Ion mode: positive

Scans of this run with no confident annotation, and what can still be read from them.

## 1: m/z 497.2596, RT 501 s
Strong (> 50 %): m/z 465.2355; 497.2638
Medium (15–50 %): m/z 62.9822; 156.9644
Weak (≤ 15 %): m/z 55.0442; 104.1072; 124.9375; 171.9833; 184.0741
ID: Losses from the precursor: CH4O to 465.2355. Fragments with one fitting formula: 104.1072 C5H14NO+.

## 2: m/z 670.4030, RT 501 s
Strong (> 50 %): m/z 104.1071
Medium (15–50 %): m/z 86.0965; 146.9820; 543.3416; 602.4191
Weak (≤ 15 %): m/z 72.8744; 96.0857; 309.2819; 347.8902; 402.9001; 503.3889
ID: Fragments with one fitting formula: 104.1071 C5H14NO+, 86.0965 C5H12N+. Possible markers: 104.1071 (choline), 86.0965 (leucine or isoleucine immonium).

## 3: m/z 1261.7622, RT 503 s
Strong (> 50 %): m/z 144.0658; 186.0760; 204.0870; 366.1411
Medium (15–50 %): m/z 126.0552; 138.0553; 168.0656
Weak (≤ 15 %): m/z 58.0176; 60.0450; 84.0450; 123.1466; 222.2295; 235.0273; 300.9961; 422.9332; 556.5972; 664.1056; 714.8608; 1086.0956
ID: Fragments with one fitting formula: 144.0658 C6H10NO3+, 138.0553 C7H8NO2+, 126.0552 C6H8NO2+, 60.0450 C2H6NO+.

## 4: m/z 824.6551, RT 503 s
Strong (> 50 %): m/z 146.9821; 184.0738 [C5H15NO4P+]
Medium (15–50 %): m/z 86.0967 [C5H12N+]
Weak (≤ 15 %): m/z 57.0706 [C4H9+]; 63.0631; 71.0861 [C5H11+]; 109.1015 [C8H13+]; 151.8413; 551.5059 [C35H67O4+]; 641.6326; 697.4836; 756.5535
ID: Likely formula C48H90NO7P ([M+H]+, ion C48H91NO7P+). Class: Glycerophospholipids. A better scan would help confirm this.

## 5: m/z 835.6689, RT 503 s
Strong (> 50 %): m/z 184.0737
Medium (15–50 %): m/z 86.0966 [C5H12N+]; 146.9819 [C2H5NaO4P+]
Weak (≤ 15 %): m/z 60.0813; 71.0734; 81.0702; 83.0860; 125.0002; 185.0781; 651.5214; 652.6017; 776.5967 [C44H84NNaO6P+ loss of C3H9N]
ID: Ion formula probably C47H93N2NaO6P+.

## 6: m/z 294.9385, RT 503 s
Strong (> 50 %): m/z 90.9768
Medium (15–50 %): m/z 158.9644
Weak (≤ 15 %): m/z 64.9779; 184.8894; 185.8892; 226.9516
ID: Likely inorganic or metal-containing ion.

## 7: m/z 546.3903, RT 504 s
Strong (> 50 %): m/z 104.1071 [C5H14NO+]; 503.3480 [C25H53NaO6P+ loss of C2H5N]
Medium (15–50 %): m/z 485.3416; 546.3898 [C27H58NNaO6P+ (precursor)]
Weak (≤ 15 %): m/z 86.0968 [C5H12N+]; 90.9764; 120.9665; 146.9814 [C2H5NaO4P+]; 152.0168; 273.9384; 420.1027; 420.2159; 487.2810; 500.2856; 504.3503
ID: A weak lead: LPE O-22:0, C27H58NO6P, [M+Na]+. This ion alone may not settle the call.

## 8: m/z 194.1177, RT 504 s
Strong (> 50 %): m/z 135.0442 [C8H7O2+ loss of C3H9N]; 194.1178 [C11H16NO2+ (precursor)]
Medium (15–50 %): m/z 58.0657 [C3H8N+ loss of C8H8O2]
Weak (≤ 15 %): m/z 107.0496 [C7H7O+ loss of C4H9NO]; 136.0479
ID: Tentatively (4-carboxyphenyl)methyl-trimethylazanium, C[N+](C)(C)Cc1ccc(C(=O)O)cc1 (C11H16NO2, [M]+).
Candidates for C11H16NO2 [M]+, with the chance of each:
(4-carboxyphenyl)methyl-trimethylazanium, C[N+](C)(C)Cc1ccc(C(=O)O)cc1, p=58%
(3-carboxyphenyl)methyl-trimethylazanium, C[N+](C)(C)Cc1cccc(C(=O)O)c1, p=6%
not listed, p=36%

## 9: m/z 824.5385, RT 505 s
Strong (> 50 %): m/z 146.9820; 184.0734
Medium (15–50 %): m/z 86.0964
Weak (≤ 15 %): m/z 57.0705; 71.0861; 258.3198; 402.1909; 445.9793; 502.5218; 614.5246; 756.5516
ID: Fragments with one fitting formula: 86.0964 C5H12N+, 71.0861 C5H11+, 57.0705 C4H9+.

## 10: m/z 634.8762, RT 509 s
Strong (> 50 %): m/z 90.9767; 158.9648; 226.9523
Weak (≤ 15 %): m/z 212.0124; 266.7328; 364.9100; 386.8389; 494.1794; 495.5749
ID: Likely inorganic or metal-containing ion.

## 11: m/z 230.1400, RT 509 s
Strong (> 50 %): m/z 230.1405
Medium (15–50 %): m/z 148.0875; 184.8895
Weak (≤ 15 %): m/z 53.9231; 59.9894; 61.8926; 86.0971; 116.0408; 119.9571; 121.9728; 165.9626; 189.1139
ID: Ion formula probably C12H16N5+. This ion alone may not settle the call.

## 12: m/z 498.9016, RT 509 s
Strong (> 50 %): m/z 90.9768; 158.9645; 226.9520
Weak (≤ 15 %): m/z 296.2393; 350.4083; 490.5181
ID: Likely salt cluster ion: C7H3O10F6Na6+.

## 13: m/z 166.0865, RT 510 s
Strong (> 50 %): m/z 120.0810 [C8H10N+ loss of CH2O2]
Weak (≤ 15 %): m/z 83.0607; 84.9599; 102.9705; 103.0541; 107.0494; 107.0605; 120.9809; 121.0846; 124.0871; 125.0711; 125.0825; 131.0490; 148.0869; 149.0599; 166.0862 [C9H12NO2+ (precursor)]
ID: Tentatively Phenylalanine, NC(Cc1ccccc1)C(=O)O (C9H11NO2, [M+H]+). Class: Carboxylic acids and derivatives.
Candidates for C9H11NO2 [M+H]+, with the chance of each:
Phenylalanine, NC(Cc1ccccc1)C(=O)O, p=67%
not listed, p=33%

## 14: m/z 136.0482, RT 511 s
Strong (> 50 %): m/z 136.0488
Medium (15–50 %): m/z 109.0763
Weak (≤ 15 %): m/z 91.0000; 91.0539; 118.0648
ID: Ion formula probably C4H7N3NaO+. This ion alone may not settle the call.

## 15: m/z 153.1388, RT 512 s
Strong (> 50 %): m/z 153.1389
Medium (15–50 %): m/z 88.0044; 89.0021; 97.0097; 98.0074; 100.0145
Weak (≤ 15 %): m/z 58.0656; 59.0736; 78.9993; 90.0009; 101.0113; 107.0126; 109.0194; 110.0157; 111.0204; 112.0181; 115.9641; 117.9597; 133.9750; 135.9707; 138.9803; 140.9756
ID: The ion is C9H17N2+. This ion alone may not settle the call. Much of the strong signal is not assigned to this ion.

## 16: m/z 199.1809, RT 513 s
Strong (> 50 %): m/z 90.9769; 158.1543 [C9H20NO+ loss of C2H3N]
Medium (15–50 %): m/z 74.0968 [C4H12N+ loss of C7H11NO]; 100.0758 [C5H10NO+ loss of C6H13N]
Weak (≤ 15 %): m/z 62.9823; 64.9780; 102.0918 [C5H12NO+ loss of C6H11N]; 117.1026 [C5H13N2O+ loss of C6H10]; 117.9596; 128.9507; 135.9700; 146.9615; 199.1812 [C11H23N2O+ (precursor)]
ID: Ion formula probably C11H23N2O+.

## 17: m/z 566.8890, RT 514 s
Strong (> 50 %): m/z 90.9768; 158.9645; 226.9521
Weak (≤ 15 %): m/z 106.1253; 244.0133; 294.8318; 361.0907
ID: Likely inorganic or metal-containing ion.

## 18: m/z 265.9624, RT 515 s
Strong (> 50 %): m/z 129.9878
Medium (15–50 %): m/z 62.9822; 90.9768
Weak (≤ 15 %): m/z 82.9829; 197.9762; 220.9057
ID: Likely inorganic or metal-containing ion.

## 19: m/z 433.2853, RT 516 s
Strong (> 50 %): m/z 216.1399; 433.2856 [C28H37N2O2+ (precursor)]
Medium (15–50 %): m/z 90.9769; 231.1501 [C14H19N2O+]; 375.2072 [C24H27N2O2+ loss of C4H10]; 377.2241 [C24H29N2O2+ loss of C4H8]
Weak (≤ 15 %): m/z 53.9735; 84.0566; 158.8116; 188.1082 [C12H14NO+]; 198.8857; 203.1188 [C12H15N2O+]; 208.9656; 301.2780; 417.2553 [C27H33N2O2+ loss of CH4]
ID: The ion is C28H37N2O2+. Class: Quinolines and derivatives.

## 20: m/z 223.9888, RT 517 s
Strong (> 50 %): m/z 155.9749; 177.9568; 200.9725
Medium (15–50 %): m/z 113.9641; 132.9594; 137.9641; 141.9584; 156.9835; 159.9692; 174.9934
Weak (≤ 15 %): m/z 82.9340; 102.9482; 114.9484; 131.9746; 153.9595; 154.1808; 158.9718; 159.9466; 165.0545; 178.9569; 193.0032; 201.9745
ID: Likely inorganic or metal-containing ion.

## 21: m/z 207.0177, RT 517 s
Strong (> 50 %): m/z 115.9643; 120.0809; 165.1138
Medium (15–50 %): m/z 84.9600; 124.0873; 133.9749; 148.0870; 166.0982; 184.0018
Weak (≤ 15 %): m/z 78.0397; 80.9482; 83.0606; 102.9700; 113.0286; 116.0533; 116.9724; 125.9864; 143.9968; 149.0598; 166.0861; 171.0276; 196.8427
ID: Fragments with one fitting formula: 83.0606 C4H7N2+.

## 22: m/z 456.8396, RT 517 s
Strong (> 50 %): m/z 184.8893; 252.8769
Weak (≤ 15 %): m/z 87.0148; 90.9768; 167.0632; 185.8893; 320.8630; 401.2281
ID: Likely inorganic or metal-containing ion.
